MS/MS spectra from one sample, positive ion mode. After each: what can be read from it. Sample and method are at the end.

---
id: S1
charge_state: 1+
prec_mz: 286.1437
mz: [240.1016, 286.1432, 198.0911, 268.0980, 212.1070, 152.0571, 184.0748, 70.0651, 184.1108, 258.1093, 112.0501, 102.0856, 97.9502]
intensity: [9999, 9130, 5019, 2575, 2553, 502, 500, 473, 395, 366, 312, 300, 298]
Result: Ion C15H21NNaO3+, likely [M+Na]+ of C15H21NO3; structure open. Confidence 0.83. It comes off at 1.1 min.
Assigned peaks: 286.1432 precursor; 240.1016 C13H15NNaO2+ (C2H6O lost); 212.1070 C12H15NNaO+ (C3H6O2 lost); 198.0911 C11H13NNaO+ (C4H8O2 lost); 184.0748 C10H11NNaO+; 70.0651 C4H8N+

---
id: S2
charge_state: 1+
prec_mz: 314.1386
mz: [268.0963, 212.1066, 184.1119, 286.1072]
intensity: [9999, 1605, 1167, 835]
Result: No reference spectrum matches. Candidate ion formulas, none certain: C11H25NO7P+, score 0.79. Under C11H25NO7P+: peaks explained: 286.1072 C9H21NO7P+, 268.0963 C9H19NO6P+, 212.1066 C7H19NO4P+, 184.1119 C6H19NO3P+. Precursor loses C2H6O to 268.0963. It comes off at 1.1 min.

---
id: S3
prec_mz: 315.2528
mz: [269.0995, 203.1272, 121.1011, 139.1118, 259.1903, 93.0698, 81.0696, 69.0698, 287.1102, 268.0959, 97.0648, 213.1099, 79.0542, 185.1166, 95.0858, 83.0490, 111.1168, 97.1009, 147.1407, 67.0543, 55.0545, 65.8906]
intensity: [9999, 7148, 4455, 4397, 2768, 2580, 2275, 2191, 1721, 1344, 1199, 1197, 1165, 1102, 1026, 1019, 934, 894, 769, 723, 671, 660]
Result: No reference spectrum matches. No confident formula. Precursor loses C4H8 to 259.1903. Small ions: 111.1168 C8H15+, 95.0858 C7H11+, 93.0698 C7H9+, 81.0696 C6H9+, 79.0542 C6H7+, 69.0698 C5H9+, 67.0543 C5H7+, 55.0545 C4H7+. It comes off at 1.7 min.

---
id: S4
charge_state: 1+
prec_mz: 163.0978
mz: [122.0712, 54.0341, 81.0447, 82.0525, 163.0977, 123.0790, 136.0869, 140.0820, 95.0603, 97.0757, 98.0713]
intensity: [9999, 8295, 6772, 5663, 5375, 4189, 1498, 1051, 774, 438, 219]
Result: Possibly a dimer of the ion at 82.0525. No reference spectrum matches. No confident formula. Precursor loses HCN to 136.0869. Small ions: 95.0603 C5H7N2+, 81.0447 C4H5N2+, 54.0341 C3H4N+. It comes off at 9.2 min.

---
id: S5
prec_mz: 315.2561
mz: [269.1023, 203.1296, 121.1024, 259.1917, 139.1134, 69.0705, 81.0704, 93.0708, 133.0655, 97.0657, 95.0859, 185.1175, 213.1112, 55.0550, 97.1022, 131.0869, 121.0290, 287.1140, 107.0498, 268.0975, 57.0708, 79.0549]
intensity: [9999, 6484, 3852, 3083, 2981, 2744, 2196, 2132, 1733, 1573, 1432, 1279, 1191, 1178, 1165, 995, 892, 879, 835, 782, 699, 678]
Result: Composition C18H35O4+; not identified further. Likely class: Fatty Acyls. Confidence 1.00. It comes off at 4.5 min.
Assigned peaks: 259.1917 C14H27O4+ (C4H8 lost); 203.1296 C10H19O4+; 139.1134 C9H15O+; 133.0655 C9H9O+; 131.0869 C10H11+; 121.1024 C9H13+; 107.0498 C7H7O+; 97.1022 C7H13+; 97.0657 C6H9O+; 95.0859 C7H11+; 93.0708 C7H9+; 81.0704 C6H9+; 79.0549 C6H7+; 69.0705 C5H9+; 57.0708 C4H9+; 55.0550 C4H7+

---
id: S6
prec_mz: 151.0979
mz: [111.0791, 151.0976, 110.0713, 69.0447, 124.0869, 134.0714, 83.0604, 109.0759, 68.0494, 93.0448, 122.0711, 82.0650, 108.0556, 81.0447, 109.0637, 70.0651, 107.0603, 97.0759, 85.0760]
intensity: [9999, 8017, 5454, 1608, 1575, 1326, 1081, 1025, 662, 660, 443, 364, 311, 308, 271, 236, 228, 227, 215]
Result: Best ion formula, uncertain: C6H15O4+. This spectrum alone may not be enough to confirm it. Some main peaks are unassigned, so the spectrum may be mixed. It comes off at 9.1 min.

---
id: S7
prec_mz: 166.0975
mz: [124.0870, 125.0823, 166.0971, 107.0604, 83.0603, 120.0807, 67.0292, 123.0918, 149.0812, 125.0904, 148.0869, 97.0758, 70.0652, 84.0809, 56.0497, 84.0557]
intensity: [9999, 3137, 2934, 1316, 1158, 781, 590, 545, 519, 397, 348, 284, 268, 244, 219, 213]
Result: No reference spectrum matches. No confident formula. Precursor loses C2H2O to 124.0870. Small ions: 124.0870 C6H10N3+, 123.0918 C7H11N2+, 107.0604 C6H7N2+, 83.0603 C4H7N2+, 67.0292 C3H3N2+. It comes off at 9.5 min.

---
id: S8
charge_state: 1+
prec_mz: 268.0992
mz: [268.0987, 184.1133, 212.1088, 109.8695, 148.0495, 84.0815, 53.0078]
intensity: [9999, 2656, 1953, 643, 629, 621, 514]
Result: Best ion formula, uncertain: C16H14NO3+. Possibly formed in the source. Confidence 0.86. It comes off at 3.5 min.
Assigned peaks: 268.0987 precursor; 212.1088 C14H14NO+ (C2O2 lost); 184.1133 C13H14N+ (C3O3 lost)

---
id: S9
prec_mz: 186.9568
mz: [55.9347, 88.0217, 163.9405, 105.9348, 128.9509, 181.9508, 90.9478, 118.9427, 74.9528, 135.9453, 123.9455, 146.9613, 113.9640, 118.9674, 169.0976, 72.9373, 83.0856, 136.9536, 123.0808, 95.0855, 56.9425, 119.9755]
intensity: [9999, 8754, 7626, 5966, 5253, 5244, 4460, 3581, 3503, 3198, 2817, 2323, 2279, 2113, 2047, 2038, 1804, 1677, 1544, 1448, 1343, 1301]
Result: Reads as inorganic or metal-containing ion. Confidence 0.80. It comes off at 3.2 min.

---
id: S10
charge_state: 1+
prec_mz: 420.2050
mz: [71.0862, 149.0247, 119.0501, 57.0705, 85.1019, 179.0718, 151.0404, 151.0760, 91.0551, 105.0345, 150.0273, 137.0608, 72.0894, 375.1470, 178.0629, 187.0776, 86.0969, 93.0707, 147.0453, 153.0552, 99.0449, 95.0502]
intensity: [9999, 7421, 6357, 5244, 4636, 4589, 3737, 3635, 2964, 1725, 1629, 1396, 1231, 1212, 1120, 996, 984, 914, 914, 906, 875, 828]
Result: Best ion formula, uncertain: C22H30NO7+. Confidence 0.72. It comes off at 4.7 min.
Assigned peaks: 375.1470 C20H23O7+ (C2H7N lost); 187.0776 C12H11O2+; 179.0718 C10H11O3+; 153.0552 C8H9O3+; 151.0760 C9H11O2+; 151.0404 C8H7O3+; 149.0247 C8H5O3+; 147.0453 C9H7O2+; 137.0608 C8H9O2+; 119.0501 C8H7O+; 105.0345 C7H5O+; 99.0449 C5H7O2+; 95.0502 C6H7O+; 93.0707 C7H9+; 91.0551 C7H7+; 86.0969 C5H12N+; 85.1019 C6H13+; 71.0862 C5H11+; 57.0705 C4H9+

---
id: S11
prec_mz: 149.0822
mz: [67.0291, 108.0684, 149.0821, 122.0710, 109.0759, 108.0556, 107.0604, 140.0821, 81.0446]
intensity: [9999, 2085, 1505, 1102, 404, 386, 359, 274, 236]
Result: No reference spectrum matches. No confident formula. Precursor loses HCN to 122.0710. Small ions: 67.0291 C3H3N2+. It comes off at 9.3 min.

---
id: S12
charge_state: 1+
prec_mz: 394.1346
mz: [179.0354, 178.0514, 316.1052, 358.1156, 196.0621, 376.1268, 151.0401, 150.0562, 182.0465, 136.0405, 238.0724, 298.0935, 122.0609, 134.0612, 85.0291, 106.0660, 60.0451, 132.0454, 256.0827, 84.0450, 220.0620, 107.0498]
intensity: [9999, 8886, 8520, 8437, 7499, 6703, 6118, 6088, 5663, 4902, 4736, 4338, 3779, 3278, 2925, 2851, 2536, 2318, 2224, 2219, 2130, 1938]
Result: [M+H]+ of C15H23NO11; a weak lead is CC(=O)NC1C(O)CC(O)(C(=O)O)OC1C(OC(C)=O)C(O)COC(C)=O or something close to it. Confidence 0.51. It comes off at 3.2 min.
Possible structures for C15H23NO11 [M+H]+ (probability): CC(=O)NC1C(O)CC(O)(C(=O)O)OC1C(OC(C)=O)C(O)COC(C)=O 20%; CC(=O)NC1C(O)CC(O)(C(=O)O)OC1C(O)C(COC(C)=O)OC(C)=O 14%; CC(=O)NC(C(O)CC(=O)C(=O)O)C(O)C(OC(C)=O)C(O)COC(C)=O 6%; CC(=O)NC(C(O)CC(=O)C(=O)O)C(O)C(O)C(COC(C)=O)OC(C)=O 4%; not listed 56%
Assigned peaks: 376.1268 C15H22NO10+ (H2O lost); 358.1156 C15H20NO9+ (2 H2O lost); 316.1052 C13H18NO8+ (C2H6O3 lost); 298.0935 C13H16NO7+ (C2H8O4 lost); 256.0827 C11H14NO6+; 196.0621 C9H10NO4+; 182.0465 C8H8NO4+; 179.0354 C9H7O4+; 178.0514 C9H8NO3+; 151.0401 C8H7O3+; 150.0562 C8H8NO2+; 136.0405 C7H6NO2+; 134.0612 C8H8NO+; 132.0454 C8H6NO+; 122.0609 C7H8NO+; 107.0498 C7H7O+; 106.0660 C7H8N+; 85.0291 C4H5O2+; 84.0450 C4H6NO+; 60.0451 C2H6NO+

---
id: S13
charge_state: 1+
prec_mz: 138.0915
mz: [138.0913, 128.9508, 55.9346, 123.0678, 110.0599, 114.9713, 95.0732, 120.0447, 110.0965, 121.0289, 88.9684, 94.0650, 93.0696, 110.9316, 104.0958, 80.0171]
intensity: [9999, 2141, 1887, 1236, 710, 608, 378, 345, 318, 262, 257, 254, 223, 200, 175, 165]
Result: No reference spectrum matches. No confident formula. Precursor loses CO to 110.0965, C2H4 to 110.0599, CH3NO to 93.0696. Small ions: 110.0965 C7H12N+, 94.0650 C6H8N+. It comes off at 1.4 min.

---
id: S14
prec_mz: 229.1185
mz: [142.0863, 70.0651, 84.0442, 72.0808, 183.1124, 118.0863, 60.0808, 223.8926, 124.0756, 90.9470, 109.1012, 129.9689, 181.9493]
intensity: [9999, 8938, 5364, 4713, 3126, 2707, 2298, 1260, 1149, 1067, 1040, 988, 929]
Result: Composition C10H17N2O4+; not identified further. Likely class: Carboxylic acids and derivatives. Confidence 1.00. It comes off at 1.1 min.
Assigned peaks: 118.0863 C5H12NO2+; 109.1012 C8H13+; 84.0442 C4H6NO+; 72.0808 C4H10N+; 70.0651 C4H8N+; 60.0808 C3H10N+

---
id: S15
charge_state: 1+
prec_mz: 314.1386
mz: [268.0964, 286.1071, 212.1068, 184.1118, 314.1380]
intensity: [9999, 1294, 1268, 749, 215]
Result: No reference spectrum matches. Candidate ion formulas, none certain: C11H25NO7P+, score 0.56. Under C11H25NO7P+: assigned ions: 286.1071 C9H21NO7P+, 268.0964 C9H19NO6P+, 212.1068 C7H19NO4P+, 184.1118 C6H19NO3P+. Precursor loses C2H4 to 286.1071, C2H6O to 268.0964. It comes off at 1.6 min.

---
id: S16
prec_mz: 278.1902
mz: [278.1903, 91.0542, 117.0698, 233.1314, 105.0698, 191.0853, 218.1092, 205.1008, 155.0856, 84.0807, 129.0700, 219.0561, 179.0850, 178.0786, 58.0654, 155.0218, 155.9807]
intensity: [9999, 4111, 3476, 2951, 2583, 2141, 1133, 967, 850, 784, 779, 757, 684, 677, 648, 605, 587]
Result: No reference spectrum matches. No confident formula. Precursor loses C2H7N to 233.1314. Small ions: 129.0700 C10H9+, 105.0698 C8H9+, 91.0542 C7H7+, 84.0807 C5H10N+, 58.0654 C3H8N+. It comes off at 9.0 min.

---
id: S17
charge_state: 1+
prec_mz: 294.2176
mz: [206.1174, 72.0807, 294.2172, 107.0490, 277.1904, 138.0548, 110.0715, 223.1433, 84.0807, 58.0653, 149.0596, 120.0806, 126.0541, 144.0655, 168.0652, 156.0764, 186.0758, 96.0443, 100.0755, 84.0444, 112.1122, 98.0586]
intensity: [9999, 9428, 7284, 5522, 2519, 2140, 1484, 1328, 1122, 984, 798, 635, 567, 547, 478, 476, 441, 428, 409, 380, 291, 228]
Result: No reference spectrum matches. Candidate ion formulas, none certain: C14H29N3NaO2+, score 0.26. Precursor loses NH3 to 277.1904. Small ions: 110.0715 C5H8N3+, 84.0807 C5H10N+, 72.0807 C4H10N+, 58.0653 C3H8N+. It comes off at 1.1 min.

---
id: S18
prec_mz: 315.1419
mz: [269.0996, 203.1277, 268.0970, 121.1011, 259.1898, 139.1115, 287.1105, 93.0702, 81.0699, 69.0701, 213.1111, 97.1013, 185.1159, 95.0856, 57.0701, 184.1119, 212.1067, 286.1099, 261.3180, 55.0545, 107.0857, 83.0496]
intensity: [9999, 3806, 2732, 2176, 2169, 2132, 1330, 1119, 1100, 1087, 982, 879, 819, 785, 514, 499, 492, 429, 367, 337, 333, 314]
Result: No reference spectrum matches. No confident formula. Precursor loses C2H4 to 287.1105, C2H6O to 269.0996. Small ions: 97.1013 C7H13+, 95.0856 C7H11+, 93.0702 C7H9+, 81.0699 C6H9+, 69.0701 C5H9+, 57.0701 C4H9+. It comes off at 1.3 min.

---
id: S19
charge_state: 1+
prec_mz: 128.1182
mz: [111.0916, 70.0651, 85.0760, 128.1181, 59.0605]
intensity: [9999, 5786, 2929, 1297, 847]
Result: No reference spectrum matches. No confident formula. Precursor loses NH3 to 111.0916. Small ions: 85.0760 C4H9N2+, 70.0651 C4H8N+, 59.0605 C2H7N2+. It comes off at 9.9 min.

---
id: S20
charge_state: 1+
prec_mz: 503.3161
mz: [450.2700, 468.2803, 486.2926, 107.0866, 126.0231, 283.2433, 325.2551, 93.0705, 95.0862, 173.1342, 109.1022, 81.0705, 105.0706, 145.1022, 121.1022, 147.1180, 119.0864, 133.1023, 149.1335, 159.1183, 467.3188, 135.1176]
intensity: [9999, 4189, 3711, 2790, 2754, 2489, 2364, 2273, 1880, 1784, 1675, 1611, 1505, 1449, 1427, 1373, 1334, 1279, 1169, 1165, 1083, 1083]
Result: Tentatively CC(CC(=O)NCCS(=O)(=O)O)C1CCC2C3C(O)CC4CC(O)CCC4(C)C3CCC12C (C25H43NO6S, [M+NH4]+). Likely class: Steroids and steroid derivatives. Confidence 0.59. It comes off at 5.7 min.
Possible structures for C25H43NO6S [M+NH4]+ (probability): CC(CC(=O)NCCS(=O)(=O)O)C1CCC2C3C(O)CC4CC(O)CCC4(C)C3CCC12C 59%; CC(CC(=O)NCCS(=O)(=O)O)C1CCC2C1C(C)CC1C2C(O)CC2CC(O)CCC21C 8%; not listed 33%
Assigned peaks: 486.2926 C25H44NO6S+ (NH3 lost); 468.2803 C25H42NO5S+ (H2O + NH3 lost); 450.2700 C25H40NO4S+ (2 H2O + NH3 lost); 325.2551 C23H33O+; 173.1342 C13H17+; 159.1183 C12H15+; 149.1335 C11H17+; 147.1180 C11H15+; 145.1022 C11H13+; 135.1176 C10H15+; 133.1023 C10H13+; 126.0231 C2H8NO3S+; 121.1022 C9H13+; 119.0864 C9H11+; 109.1022 C8H13+; 107.0866 C8H11+; 105.0706 C8H9+; 95.0862 C7H11+; 93.0705 C7H9+; 81.0705 C6H9+

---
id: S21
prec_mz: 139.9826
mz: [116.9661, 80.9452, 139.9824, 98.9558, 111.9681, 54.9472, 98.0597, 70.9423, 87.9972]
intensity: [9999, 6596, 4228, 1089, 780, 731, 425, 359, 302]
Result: Reads as inorganic or metal-containing ion. Confidence 0.80. It comes off at 2.3 min.

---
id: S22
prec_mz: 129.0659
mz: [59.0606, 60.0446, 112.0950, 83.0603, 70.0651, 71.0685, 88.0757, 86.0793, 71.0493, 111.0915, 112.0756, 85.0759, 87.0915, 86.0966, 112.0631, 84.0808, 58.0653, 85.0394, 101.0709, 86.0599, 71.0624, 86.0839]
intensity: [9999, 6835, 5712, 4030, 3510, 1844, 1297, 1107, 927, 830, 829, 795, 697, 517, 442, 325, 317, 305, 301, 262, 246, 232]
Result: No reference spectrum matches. No confident formula. Precursor loses CH2O2 to 83.0603. Small ions: 85.0759 C4H9N2+, 83.0603 C4H7N2+, 70.0651 C4H8N+, 60.0446 C2H6NO+, 59.0606 C2H7N2+. It comes off at 9.6 min.

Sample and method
Organism: Mus musculus
MS platform: Q Exactive
Study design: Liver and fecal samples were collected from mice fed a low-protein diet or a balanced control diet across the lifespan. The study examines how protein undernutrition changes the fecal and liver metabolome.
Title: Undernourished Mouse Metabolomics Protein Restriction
